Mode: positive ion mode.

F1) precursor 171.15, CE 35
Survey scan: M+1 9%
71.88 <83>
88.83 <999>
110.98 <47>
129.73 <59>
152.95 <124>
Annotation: Best ion formula, uncertain: C9H19N2O+. The call may need more than this one scan. Retention time: 39.4 min.

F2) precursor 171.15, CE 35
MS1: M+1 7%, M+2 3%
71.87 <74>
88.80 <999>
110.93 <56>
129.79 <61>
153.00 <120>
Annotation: Best ion formula, uncertain: C9H19N2O+. The call may need more than this one scan. Retention time: 39.5 min.

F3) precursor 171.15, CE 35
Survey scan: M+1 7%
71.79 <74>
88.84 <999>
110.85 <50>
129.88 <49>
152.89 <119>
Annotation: Best ion formula, uncertain: C9H19N2O+. The call may need more than this one scan. Retention time: 39.5 min.

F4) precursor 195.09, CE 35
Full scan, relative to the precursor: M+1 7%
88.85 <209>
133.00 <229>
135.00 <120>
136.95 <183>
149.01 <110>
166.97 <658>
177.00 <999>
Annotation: Best ion formula, uncertain: C8H11N4O2+. The call may need more than this one scan. Retention time: 39.5 min.

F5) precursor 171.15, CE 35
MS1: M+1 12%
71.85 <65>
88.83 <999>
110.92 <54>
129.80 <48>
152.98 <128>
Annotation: Best ion formula, uncertain: C9H19N2O+. The call may need more than this one scan. Retention time: 39.6 min.

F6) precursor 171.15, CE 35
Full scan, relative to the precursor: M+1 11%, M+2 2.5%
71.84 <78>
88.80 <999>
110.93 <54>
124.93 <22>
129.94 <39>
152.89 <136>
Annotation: Best ion formula, uncertain: C9H19N2O+. The call may need more than this one scan. Retention time: 39.6 min.

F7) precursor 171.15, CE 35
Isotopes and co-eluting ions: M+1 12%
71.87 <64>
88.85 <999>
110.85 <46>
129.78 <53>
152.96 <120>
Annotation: Best ion formula, uncertain: C9H19N2O+. The call may need more than this one scan. Retention time: 39.6 min.

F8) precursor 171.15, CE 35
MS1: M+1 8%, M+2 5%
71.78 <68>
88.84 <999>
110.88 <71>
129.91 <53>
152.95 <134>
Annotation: Best ion formula, uncertain: C9H19N2O+. The call may need more than this one scan. Retention time: 39.7 min.

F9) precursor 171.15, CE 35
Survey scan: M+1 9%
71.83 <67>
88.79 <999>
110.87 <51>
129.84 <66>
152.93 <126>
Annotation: Best ion formula, uncertain: C9H19N2O+. The call may need more than this one scan. Retention time: 39.7 min.

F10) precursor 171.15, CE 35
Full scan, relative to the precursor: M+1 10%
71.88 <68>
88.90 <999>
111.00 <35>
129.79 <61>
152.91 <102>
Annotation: Best ion formula, uncertain: C9H19N2O+. The call may need more than this one scan. Retention time: 39.8 min.

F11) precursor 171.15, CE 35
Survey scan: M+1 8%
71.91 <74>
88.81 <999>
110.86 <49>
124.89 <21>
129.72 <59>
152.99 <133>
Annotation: Best ion formula, uncertain: C9H19N2O+. The call may need more than this one scan. Retention time: 39.8 min.

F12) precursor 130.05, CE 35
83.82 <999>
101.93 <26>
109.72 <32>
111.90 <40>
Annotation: Best ion formula, uncertain: C5H8NO3+. The call may need more than this one scan. Retention time: 39.9 min.

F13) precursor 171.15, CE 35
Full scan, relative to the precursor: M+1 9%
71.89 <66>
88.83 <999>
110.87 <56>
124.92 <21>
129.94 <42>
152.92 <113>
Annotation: Best ion formula, uncertain: C9H19N2O+. The call may need more than this one scan. Retention time: 39.9 min.

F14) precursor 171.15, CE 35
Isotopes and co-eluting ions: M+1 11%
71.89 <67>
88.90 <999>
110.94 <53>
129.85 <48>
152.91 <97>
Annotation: Best ion formula, uncertain: C9H19N2O+. The call may need more than this one scan. Retention time: 39.9 min.

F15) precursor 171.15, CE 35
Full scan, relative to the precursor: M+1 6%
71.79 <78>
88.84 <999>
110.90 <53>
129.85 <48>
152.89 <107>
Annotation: Best ion formula, uncertain: C9H19N2O+. The call may need more than this one scan. Retention time: 40.0 min.

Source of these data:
Source given for the study: Solanum lycopersicum
Mass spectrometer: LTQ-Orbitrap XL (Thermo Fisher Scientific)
This injection: organism: Solanum lycopersicum; dev stage: stage 1 fruit; isolate: KTP001; tissue: fruit
Dataset: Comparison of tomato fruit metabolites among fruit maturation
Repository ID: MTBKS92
